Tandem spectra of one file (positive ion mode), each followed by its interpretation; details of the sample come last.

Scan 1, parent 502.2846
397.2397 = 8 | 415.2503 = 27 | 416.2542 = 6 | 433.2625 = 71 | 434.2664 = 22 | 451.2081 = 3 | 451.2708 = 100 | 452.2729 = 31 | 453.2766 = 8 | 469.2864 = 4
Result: Candidate ion formulas, none certain: C25H44NO7S+ 0.24. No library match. Retention time: 7.2 min.

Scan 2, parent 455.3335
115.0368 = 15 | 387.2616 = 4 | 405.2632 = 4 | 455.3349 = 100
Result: Likely formula C24H48O6 ([M+Na]+, ion C24H48NaO6+). This scan alone may not settle the call. Retention time: 7.5 min.
Annotated peaks: 455.3349: C24H48NaO6+ precursor | 115.0368: C3H8NaO3+

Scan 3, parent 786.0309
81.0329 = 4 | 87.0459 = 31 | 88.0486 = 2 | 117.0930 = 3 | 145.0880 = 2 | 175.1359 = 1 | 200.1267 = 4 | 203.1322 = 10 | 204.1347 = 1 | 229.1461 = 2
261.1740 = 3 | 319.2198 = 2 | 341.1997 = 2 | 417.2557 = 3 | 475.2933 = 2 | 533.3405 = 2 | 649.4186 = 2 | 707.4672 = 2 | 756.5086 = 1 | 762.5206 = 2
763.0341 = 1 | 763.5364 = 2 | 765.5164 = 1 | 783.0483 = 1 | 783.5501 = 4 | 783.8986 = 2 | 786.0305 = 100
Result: Fragments with one fitting formula: 117.0930 C6H13O2+, 87.0459 C4H7O2+. No confident formula. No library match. Retention time: 10.1 min.

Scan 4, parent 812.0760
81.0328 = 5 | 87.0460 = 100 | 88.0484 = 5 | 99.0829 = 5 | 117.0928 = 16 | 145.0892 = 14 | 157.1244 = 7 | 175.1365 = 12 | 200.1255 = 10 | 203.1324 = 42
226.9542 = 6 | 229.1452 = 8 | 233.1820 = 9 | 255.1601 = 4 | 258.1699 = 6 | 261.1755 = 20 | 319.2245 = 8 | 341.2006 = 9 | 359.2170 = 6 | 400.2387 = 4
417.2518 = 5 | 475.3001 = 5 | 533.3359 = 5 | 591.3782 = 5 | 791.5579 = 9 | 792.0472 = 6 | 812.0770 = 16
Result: Fragments with one fitting formula: 117.0928 C6H13O2+, 87.0460 C4H7O2+. No confident formula. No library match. Retention time: 10.3 min.

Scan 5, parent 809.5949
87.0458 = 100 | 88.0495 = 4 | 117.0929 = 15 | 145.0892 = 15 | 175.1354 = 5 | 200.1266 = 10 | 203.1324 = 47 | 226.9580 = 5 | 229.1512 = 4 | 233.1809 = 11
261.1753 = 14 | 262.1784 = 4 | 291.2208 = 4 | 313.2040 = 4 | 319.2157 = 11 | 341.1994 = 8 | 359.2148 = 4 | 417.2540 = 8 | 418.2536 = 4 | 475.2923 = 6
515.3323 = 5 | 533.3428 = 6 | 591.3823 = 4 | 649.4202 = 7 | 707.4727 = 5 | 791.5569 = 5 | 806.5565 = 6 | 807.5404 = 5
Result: Fragments with one fitting formula: 117.0929 C6H13O2+, 87.0458 C4H7O2+. No confident formula. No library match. Retention time: 10.3 min.

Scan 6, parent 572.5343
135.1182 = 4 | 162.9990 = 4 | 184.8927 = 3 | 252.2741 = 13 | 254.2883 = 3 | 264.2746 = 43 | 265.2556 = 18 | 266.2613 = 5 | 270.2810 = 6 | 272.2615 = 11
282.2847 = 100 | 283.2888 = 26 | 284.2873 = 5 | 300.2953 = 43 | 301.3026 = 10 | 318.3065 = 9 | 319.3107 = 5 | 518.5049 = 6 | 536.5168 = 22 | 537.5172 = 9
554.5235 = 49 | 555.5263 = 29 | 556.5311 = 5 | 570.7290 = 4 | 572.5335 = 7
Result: Neutral losses: H2O to 554.5235, 2 H2O to 536.5168. No confident formula. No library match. Retention time: 10.4 min.

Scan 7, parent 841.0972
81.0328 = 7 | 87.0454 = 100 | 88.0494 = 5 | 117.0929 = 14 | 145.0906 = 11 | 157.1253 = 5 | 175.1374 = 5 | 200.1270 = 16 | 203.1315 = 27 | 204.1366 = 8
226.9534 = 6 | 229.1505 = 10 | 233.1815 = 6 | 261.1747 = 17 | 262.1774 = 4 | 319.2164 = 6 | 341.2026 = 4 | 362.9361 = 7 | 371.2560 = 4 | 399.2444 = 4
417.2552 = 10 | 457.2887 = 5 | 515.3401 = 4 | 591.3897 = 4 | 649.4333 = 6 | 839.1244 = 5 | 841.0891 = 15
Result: Fragments with one fitting formula: 117.0929 C6H13O2+, 87.0454 C4H7O2+. No confident formula. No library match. Retention time: 10.5 min.

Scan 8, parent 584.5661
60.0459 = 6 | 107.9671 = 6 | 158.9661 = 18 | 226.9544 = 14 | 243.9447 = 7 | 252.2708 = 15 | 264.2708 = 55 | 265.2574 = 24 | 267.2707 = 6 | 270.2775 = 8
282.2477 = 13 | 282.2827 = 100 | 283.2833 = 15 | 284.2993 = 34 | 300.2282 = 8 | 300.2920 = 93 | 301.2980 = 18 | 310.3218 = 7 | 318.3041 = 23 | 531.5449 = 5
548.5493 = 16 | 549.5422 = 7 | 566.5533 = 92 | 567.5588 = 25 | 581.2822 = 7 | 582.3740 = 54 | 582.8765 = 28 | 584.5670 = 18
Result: Likely formula C36H73NO4 ([M+H]+, ion C36H74NO4+). Retention time: 11.4 min.
Annotated peaks: 584.5670: C36H74NO4+ precursor | 566.5533: C36H72NO3+ loss of H2O | 318.3041: C18H40NO3+ | 300.2920: C18H38NO2+ | 282.2827: C18H36NO+ | 270.2775: C17H36NO+ | 267.2707: C18H35O+ | 264.2708: C18H34N+ | 252.2708: C17H34N+ | 60.0459: C2H6NO+

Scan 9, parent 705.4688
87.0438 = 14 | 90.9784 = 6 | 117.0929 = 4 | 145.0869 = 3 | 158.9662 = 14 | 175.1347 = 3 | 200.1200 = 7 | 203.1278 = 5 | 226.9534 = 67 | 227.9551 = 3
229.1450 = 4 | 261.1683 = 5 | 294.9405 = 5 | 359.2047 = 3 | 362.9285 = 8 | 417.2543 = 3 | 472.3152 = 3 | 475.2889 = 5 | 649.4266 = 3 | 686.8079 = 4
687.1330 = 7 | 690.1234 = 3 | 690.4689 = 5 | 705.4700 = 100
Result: Fragments with one fitting formula: 117.0929 C6H13O2+, 87.0438 C4H7O2+. No confident formula. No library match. Retention time: 12.0 min.

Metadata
Organism: Mus musculus
MS platform: maXis
Study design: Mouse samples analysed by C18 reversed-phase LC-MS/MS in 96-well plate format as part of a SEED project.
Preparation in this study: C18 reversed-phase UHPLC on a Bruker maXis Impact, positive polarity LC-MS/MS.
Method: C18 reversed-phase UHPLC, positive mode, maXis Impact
Data set: SEED - select analysis files
Repository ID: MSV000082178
